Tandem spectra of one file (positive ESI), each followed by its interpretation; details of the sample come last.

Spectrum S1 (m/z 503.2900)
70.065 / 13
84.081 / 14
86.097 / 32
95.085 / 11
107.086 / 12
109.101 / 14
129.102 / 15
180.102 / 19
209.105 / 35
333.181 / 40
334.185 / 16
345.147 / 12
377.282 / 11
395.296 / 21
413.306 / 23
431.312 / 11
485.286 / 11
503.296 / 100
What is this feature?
Small ions: 109.101 C8H13+, 107.086 C8H11+, 95.085 C7H11+, 86.097 C5H12N+, 84.081 C5H10N+, 70.065 C4H8N+. Formula candidates: C31H39N2O4+ 0.24. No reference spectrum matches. Eluted at 3.2 min.

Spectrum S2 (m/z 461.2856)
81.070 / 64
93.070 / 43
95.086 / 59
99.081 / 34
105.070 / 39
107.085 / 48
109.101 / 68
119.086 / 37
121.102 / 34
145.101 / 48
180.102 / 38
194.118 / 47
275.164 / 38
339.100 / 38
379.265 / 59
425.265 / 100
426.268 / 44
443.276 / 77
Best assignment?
Mass differences fit H2O to 443.276, 2 H2O to 425.265. Small ions: 145.101 C11H13+, 121.102 C9H13+, 119.086 C9H11+, 109.101 C8H13+, 107.085 C8H11+, 105.070 C8H9+, 95.086 C7H11+, 93.070 C7H9+, 81.070 C6H9+. No confident formula. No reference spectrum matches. Eluted at 3.2 min.

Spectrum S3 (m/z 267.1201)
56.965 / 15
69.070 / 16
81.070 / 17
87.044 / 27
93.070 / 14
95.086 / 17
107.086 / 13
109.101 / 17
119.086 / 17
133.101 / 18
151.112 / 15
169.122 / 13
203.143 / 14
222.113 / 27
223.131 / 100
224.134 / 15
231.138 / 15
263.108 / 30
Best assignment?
Best ion formula, uncertain: C12H20NaO5+. Eluted at 3.2 min.
Peaks: m/z 69.070 C5H9+ loss of C7H11NaO5 | m/z 81.070 C6H9+ loss of C6H11NaO5 | m/z 87.044 C4H7O2+ loss of C8H13NaO3 | m/z 93.070 C7H9+ loss of C5H11NaO5 | m/z 95.086 C7H11+ loss of C5H9NaO5 | m/z 107.086 C8H11+ loss of C4H9NaO5 | m/z 109.101 C8H13+ loss of C4H7NaO5 | m/z 119.086 C9H11+ loss of C3H9NaO5 | m/z 133.101 C10H13+ loss of C2H7NaO5 | m/z 151.112 C10H15O+ loss of C2H5NaO4 | m/z 169.122 C10H17O2+ loss of C2H3NaO3 | m/z 223.131 C11H20NaO3+ loss of CO2

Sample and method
Source: Rattus norvegicus
Acquired on: Q Exactive
Material: feces
Study: ONR RatStudy
